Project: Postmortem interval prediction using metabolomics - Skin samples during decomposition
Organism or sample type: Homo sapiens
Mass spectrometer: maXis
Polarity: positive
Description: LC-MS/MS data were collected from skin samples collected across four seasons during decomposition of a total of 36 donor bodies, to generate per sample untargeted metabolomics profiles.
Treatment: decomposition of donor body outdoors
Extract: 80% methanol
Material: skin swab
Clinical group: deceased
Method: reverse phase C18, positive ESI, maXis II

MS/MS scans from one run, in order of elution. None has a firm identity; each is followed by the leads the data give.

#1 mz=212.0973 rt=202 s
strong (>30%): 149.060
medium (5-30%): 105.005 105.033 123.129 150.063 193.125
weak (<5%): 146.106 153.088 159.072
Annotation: Tentatively 2-(2-Hydroxyethoxy)ethyl benzoate, O=C(OCCOCCO)c1ccccc1 (C11H14O4, [M+H]+). What was isolated is the M+1 isotope of that ion. (p = 0.52)

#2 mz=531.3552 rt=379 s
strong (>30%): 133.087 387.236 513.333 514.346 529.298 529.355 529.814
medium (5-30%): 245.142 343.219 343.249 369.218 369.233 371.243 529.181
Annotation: Tentative composition C26H52NaO9+. This ion alone may not settle the call. Much of the strong signal is not assigned to this ion.

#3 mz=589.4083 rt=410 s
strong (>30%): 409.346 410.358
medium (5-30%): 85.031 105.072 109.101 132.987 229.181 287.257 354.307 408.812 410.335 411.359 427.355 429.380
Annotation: Mass differences fit C6H10O5 to 427.355, C6H12O6 to 409.346.

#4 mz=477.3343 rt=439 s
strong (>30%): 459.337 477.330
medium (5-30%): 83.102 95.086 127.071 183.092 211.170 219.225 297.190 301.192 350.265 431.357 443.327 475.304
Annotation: Tentative composition C30H46NaO3+. This ion alone may not settle the call. Much of the strong signal is not assigned to this ion.

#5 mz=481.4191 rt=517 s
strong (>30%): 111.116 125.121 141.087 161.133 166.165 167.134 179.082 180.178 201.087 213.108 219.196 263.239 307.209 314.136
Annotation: Fragments with one fitting formula: 161.133 C12H17+, 111.116 C8H15+.
